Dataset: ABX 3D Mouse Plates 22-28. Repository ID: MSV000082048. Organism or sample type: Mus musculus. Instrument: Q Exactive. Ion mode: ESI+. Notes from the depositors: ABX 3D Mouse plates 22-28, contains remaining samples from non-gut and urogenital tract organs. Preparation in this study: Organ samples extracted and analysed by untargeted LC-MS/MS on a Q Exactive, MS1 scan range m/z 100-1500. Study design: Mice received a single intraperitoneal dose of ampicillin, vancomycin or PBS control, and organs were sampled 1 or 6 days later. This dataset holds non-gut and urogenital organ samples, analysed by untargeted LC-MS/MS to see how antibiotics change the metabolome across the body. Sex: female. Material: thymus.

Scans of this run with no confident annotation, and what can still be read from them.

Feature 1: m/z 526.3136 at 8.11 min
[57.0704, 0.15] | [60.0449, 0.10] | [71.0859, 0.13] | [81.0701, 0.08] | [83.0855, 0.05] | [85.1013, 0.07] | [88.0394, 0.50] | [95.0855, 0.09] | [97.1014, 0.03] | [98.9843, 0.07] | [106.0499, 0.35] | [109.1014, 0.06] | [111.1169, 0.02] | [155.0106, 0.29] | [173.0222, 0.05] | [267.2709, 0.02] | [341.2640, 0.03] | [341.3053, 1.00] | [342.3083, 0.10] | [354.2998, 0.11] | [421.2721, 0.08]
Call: A weak lead: LPS 18:0, C24H48NO9P, [M+H]+. Estimated probability 0.69.
Assigned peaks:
m/z 421.2721 C21H42O6P+ (C3H7NO3 lost)
m/z 354.2998 C21H40NO3+ (C3H9O6P lost)
m/z 341.3053 C21H41O3+ (C3H8NO6P lost)
m/z 155.0106 C3H8O5P+
m/z 109.1014 C8H13+
m/z 106.0499 C3H8NO3+
m/z 98.9843 H4O4P+
m/z 95.0855 C7H11+
m/z 88.0394 C3H6NO2+
m/z 85.1013 C6H13+
m/z 83.0855 C6H11+
m/z 81.0701 C6H9+
m/z 71.0859 C5H11+
m/z 60.0449 C2H6NO+
m/z 57.0704 C4H9+

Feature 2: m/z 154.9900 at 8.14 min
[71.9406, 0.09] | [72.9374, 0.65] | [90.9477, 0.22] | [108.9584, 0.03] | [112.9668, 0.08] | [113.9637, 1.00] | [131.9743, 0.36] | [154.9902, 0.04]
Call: Likely inorganic or metal-containing ion. Estimated probability 0.80.

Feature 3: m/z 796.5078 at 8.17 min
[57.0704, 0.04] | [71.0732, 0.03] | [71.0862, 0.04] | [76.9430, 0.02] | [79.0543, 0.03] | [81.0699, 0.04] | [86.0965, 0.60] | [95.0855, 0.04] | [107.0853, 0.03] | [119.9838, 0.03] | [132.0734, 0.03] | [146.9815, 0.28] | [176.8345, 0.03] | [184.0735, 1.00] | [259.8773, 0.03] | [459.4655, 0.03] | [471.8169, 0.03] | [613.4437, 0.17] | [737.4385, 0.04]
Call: Ion formula probably C43H75NO10P+. This scan alone may not settle the call. Estimated probability 0.80.
Assigned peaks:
m/z 184.0735 C5H15NO4P+
m/z 95.0855 C7H11+
m/z 86.0965 C5H12N+
m/z 71.0862 C5H11+

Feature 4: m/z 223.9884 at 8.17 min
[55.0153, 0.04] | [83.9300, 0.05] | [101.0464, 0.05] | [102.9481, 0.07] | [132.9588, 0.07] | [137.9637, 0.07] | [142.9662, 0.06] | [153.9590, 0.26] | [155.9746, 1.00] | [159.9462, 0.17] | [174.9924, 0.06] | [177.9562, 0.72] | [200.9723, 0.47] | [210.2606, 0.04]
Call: Likely inorganic or metal-containing ion. Estimated probability 0.80.

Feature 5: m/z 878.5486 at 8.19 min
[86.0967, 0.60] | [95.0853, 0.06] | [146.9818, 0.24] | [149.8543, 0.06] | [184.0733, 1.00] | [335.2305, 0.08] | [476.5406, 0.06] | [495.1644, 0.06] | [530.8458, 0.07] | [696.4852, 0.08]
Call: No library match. No formula scored well. By mass alone: 95.0853 C7H11+, 86.0967 C5H12N+.

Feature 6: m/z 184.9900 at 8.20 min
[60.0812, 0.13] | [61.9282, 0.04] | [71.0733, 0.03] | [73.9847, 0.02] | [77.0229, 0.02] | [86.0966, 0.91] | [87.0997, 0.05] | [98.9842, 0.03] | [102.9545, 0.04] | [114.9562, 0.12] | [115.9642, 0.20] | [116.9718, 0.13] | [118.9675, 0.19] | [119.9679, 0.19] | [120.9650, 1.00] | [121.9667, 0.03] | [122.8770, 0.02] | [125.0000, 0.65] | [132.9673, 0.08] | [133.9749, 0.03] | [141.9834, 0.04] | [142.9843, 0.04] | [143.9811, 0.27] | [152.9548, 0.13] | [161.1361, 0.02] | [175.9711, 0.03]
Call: Likely inorganic or metal-containing ion. Estimated probability 0.80.

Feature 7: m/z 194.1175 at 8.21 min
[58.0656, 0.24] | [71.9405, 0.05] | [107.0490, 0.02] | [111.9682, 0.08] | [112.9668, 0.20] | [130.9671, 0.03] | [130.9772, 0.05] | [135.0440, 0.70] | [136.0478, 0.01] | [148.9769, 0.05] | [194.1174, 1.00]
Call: Tentatively (4-carboxyphenyl)methyl-trimethylazanium, C[N+](C)(C)Cc1ccc(C(=O)O)cc1 (C11H16NO2, [M]+). Estimated probability 0.52.
Structure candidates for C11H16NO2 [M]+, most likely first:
(4-carboxyphenyl)methyl-trimethylazanium, C[N+](C)(C)Cc1ccc(C(=O)O)cc1 (52%)
none of these (48%)
Assigned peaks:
m/z 194.1174 C11H16NO2+ precursor
m/z 135.0440 C8H7O2+ (C3H9N lost)
m/z 58.0656 C3H8N+ (C8H8O2 lost)

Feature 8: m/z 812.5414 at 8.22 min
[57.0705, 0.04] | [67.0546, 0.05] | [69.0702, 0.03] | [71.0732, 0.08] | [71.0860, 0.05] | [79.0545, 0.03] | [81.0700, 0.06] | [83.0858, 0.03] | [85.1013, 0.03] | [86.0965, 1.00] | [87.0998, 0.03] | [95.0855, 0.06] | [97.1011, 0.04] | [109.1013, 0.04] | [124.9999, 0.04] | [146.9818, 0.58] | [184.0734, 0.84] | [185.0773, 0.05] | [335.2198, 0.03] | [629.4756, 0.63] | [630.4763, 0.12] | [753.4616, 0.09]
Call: A weak lead: PC 34:2;O2, C42H80NO10P, [M+Na]+. Estimated probability 0.57.
Assigned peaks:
m/z 146.9818 C2H5NaO4P+
m/z 95.0855 C7H11+
m/z 86.0965 C5H12N+
m/z 81.0700 C6H9+
m/z 71.0860 C5H11+
m/z 67.0546 C5H7+
m/z 57.0705 C4H9+
